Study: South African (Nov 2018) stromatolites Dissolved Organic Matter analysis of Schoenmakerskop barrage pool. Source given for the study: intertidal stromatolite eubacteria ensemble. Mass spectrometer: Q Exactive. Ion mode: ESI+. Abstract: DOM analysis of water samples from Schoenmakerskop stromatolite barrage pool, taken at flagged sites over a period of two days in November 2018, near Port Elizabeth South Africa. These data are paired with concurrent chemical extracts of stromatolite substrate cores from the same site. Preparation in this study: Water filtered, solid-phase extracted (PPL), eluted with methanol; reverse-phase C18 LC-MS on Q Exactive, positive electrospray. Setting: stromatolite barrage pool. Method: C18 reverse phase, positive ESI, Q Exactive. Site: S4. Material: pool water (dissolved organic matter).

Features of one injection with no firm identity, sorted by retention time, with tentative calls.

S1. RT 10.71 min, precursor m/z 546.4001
85.101,23(C6H13+) 87.044,10(C4H7O2+) 89.060,100 93.070,10(C7H9+) 95.085,10(C7H11+) 121.065,41(C8H9O+) 121.101,9 133.086,72 147.080,14(C10H11O+) 149.096,12(C10H13O+) 163.112,8(C11H15O+) 165.091,27(C10H13O2+) 177.112,23 209.117,11(C12H17O3+) 247.206,25(C17H27O+) 291.232,44(C19H31O2+) 403.233,20(C20H35O8+) 529.375,23(C29H53O8+ (NH3 lost))
Annotation: Tentatively CCCCCCCCCc1ccc(OCCOCCOCCOCCOCCOCCOCCO)cc1 or a related isomer (C29H52O8, [M+NH4]+). Confidence 0.52.
Candidates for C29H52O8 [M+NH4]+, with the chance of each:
0.23 CCCCCCCCCc1ccc(OCCOCCOCCOCCOCCOCCOCCO)cc1
0.11 CCCCCCC(C)(C)c1ccc(OCCOCCOCCOCCOCCOCCOCCO)cc1
0.05 CCCCCCCCCc1ccccc1OCCOCCOCCOCCOCCOCCOCCO
0.04 CCC(C)CCC(CC)c1ccc(OCCOCCOCCOCCOCCOCCOCCO)cc1
0.57 other

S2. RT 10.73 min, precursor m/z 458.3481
85.101,23(C6H13+) 87.044,4 89.060,79 93.070,9(C7H9+) 121.065,74(C8H9O+) 133.086,61 147.080,10(C10H11O+) 149.096,5(C10H13O+) 163.112,4 165.091,52(C10H13O2+) 177.112,10 209.117,22(C12H17O3+) 227.127,6(C12H19O4+) 247.206,18(C17H27O+) 271.154,4 291.232,24 315.180,100(C16H27O6+) 441.321,25(C25H45O6+ (NH3 lost))
Annotation: Tentatively CCCCCCCCCc1ccc(OCCOCCOCCOCCOCCO)cc1 or a related isomer (C25H44O6, [M+NH4]+). Likely class: Benzene and substituted derivatives. Confidence 0.51.
Candidates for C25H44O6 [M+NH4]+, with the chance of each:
0.28 CCCCCCC(C)(C)c1ccc(OCCOCCOCCOCCOCCO)cc1
0.14 CCCCCCCCCc1ccc(OCCOCCOCCOCCOCCO)cc1
0.58 other

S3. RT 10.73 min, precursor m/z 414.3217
85.101,21(C6H13+) 89.060,43 91.054,4 93.070,8(C7H9+) 119.086,4(C9H11+) 121.065,61(C8H9O+) 133.086,24 147.080,6(C10H11O+) 161.096,8(C11H13O+) 165.091,42(C10H13O2+) 177.112,7 183.102,4(C10H15O3+) 209.117,12(C12H17O3+) 247.206,5 271.154,100(C14H23O5+) 291.232,6 397.295,9(C23H41O5+ (NH3 lost))
Annotation: Likely formula C23H40O5 ([M+NH4]+, ion C23H44NO5+). Confidence 1.00.
Candidates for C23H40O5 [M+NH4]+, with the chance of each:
0.30 CCCCCCC(C)(C)c1ccc(OCCOCCOCCOCCO)cc1
0.70 other

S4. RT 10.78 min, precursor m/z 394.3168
81.070,17(C6H9+) 85.065,39(C5H9O+) 89.060,23(C4H9O2+) 93.070,38(C7H9+) 95.086,24(C7H11+) 107.086,26(C8H11+) 109.101,26(C8H13+) 113.096,100(C7H13O+) 119.086,15(C9H11+) 121.101,24 133.101,17 147.117,16(C11H15+) 149.133,22(C11H17+) 151.097,14(C6H15O4+) 195.122,18(C8H19O5+) 200.071,21 249.185,25 281.211,23(C17H29O3+)
Annotation: Likely formula C20H40O6 ([M+NH4]+, ion C20H44NO6+). Confidence 0.77.

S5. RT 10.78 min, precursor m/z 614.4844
85.101,31(C6H13+) 89.060,100(C4H9O2+) 93.070,18(C7H9+) 95.086,18(C7H11+) 105.070,15(C8H9+) 107.086,24(C8H11+) 109.101,16(C8H13+) 115.112,47(C7H15O+) 117.091,32(C6H13O2+) 119.086,19(C9H11+) 125.096,57(C8H13O+) 133.086,69 133.101,16 145.101,20(C11H13+) 159.117,14(C12H15+) 173.154,89(C10H21O2+) 177.112,20(C8H17O4+) 297.207,27(C17H29O4+)
Annotation: Ion formula probably C31H68NO10+. Likely class: Organooxygen compounds. Confidence 0.69.
Candidates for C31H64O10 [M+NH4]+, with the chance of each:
0.19 CCCCCCCCCCCCCOCCOCCOCCOCCOCCOCCOCCOCCOCCO
0.06 CCCCCCCOCCOCCOCCOCCOCCOCCOCCOCCOCCOCCCCCC
0.75 other

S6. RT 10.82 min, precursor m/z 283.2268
81.070,87(C6H9+) 83.086,34(C6H11+) 93.070,59(C7H9+) 95.085,90(C7H11+) 107.086,62(C8H11+) 109.101,78(C8H13+) 119.086,39(C9H11+) 121.101,100 123.117,49(C9H15+) 125.096,90(C8H13O+) 133.101,39 135.117,55(C10H15+) 145.101,39(C11H13+) 149.132,36(C11H17+) 161.096,57 205.195,56(C15H25+ (C2H6O3 lost)) 242.248,48 251.200,95(C16H27O2+ (CH4O lost))
Annotation: A weak lead: FA 16:2;O methyl ester, C17H30O3, [M+H]+. Confidence 0.79.

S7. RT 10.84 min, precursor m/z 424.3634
85.101,7(C6H13+) 89.060,100 95.085,4(C7H11+) 107.070,4 109.101,3 133.086,76 151.096,7(C6H15O4+) 177.112,12 195.123,5(C8H19O5+) 239.149,78(C10H23O6+) 407.337,8(C22H47O6+ (NH3 lost))
Annotation: Tentatively Laureth-5, CCCCCCCCCCCCOCCOCCOCCOCCOCCO or a related isomer (C22H46O6, [M+NH4]+). Likely class: Organooxygen compounds. Confidence 0.52.
Candidates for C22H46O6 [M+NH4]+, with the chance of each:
0.52 Laureth-5, CCCCCCCCCCCCOCCOCCOCCOCCOCCO
0.48 other

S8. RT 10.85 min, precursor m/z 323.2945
81.070,68(C6H9+) 83.086,87(C6H11+) 95.085,100(C7H11+) 97.101,77(C7H13+) 107.086,52(C8H11+) 109.101,80(C8H13+) 111.117,58(C8H15+) 119.086,59(C9H11+) 121.101,48 123.117,51(C9H15+) 133.065,64 133.101,60 135.117,49(C10H15+) 147.117,56(C11H15+) 161.133,46(C12H17+) 175.075,75 179.143,46(C12H19O+) 305.188,58
Annotation: A weak lead: FA 21:1;O, C21H40O3, [M+H-H2O]+. Confidence 0.52.

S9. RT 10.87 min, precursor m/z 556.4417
85.101,18(C6H13+) 87.044,5(C4H7O2+) 89.060,100(C4H9O2+) 97.101,4(C7H13+) 111.117,4 117.091,8(C6H13O2+) 131.070,5(C6H11O3+) 133.086,59 177.112,18(C8H17O4+) 221.138,3 257.247,8(C16H33O2+) 301.274,5(C18H37O3+) 371.227,6(C16H35O9+) 539.415,11(C28H59O9+ (NH3 lost))
Annotation: Tentatively Octaethylene glycol monododecyl ether, CCCCCCCCCCCCOCCOCCOCCOCCOCCOCCOCCOCCO or a related isomer (C28H58O9, [M+NH4]+). Likely class: Organooxygen compounds. Confidence 0.53.
Candidates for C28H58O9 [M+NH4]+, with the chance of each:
0.41 Octaethylene glycol monododecyl ether, CCCCCCCCCCCCOCCOCCOCCOCCOCCOCCOCCOCCO
0.59 other

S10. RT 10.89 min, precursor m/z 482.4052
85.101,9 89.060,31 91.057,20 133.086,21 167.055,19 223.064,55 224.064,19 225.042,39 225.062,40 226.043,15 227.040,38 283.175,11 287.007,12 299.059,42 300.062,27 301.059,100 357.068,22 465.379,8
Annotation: Likely formula C25H52O7 ([M+NH4]+, ion C25H56NO7+).

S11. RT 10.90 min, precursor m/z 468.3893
85.101,18(C6H13+) 89.060,100 97.101,4(C7H13+) 111.117,3 117.091,3 133.086,54 177.112,17 257.247,8(C16H33O2+) 283.175,13(C12H27O7+) 301.274,3 451.363,20(C24H51O7+ (NH3 lost))
Annotation: Likely formula C24H50O7 ([M+NH4]+, ion C24H54NO7+). Likely class: Organooxygen compounds. Confidence 0.82.
Candidates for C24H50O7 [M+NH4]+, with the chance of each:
0.23 Hexaethylene glycol monododecyl ether, CCCCCCCCCCCCOCCOCCOCCOCCOCCOCCO
0.05 CCCCCCCCCCC(C)OCCOCCOCCOCCOCCOCCO (in silico)
0.72 other

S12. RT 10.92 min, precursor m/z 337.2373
85.101,19(C6H13+) 86.105,7 89.060,100 90.063,29 107.070,6(C4H11O3+) 133.086,22 134.089,11 151.096,56(C6H15O4+) 152.100,27 221.154,65(C14H21O2+) 320.287,21
Annotation: Likely formula C20H32O4 ([M+H]+, ion C20H33O4+). Confidence 0.88.

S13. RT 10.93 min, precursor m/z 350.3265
85.101,34(C6H13+) 89.060,78 99.117,4 107.070,5(C4H11O3+) 133.086,23 151.096,100(C6H15O4+) 333.300,24(C19H41O4+ (NH3 lost))
Annotation: Tentatively 2-[2-(2-tridecoxyethoxy)ethoxy]ethanol, CCCCCCCCCCCCCOCCOCCOCCO or a related isomer (C19H40O4, [M+NH4]+). Likely class: Organooxygen compounds. Confidence 0.57.
Candidates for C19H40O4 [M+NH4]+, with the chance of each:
0.57 2-[2-(2-tridecoxyethoxy)ethoxy]ethanol, CCCCCCCCCCCCCOCCOCCOCCO
0.43 other

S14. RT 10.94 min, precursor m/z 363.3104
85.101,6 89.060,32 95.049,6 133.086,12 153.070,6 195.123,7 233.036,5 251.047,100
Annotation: Composition C20H43O5+; not identified further. Much of the strong signal is not assigned to this ion.

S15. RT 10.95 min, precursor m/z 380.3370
85.101,10(C6H13+) 89.060,55 107.070,4(C4H11O3+) 133.086,25 151.096,4 177.112,6 195.123,26(C8H19O5+) 251.047,100 348.261,4 363.310,23(C20H43O5+ (NH3 lost))
Annotation: Composition C20H46NO5+; not identified further. Likely class: Organooxygen compounds. Confidence 0.99.
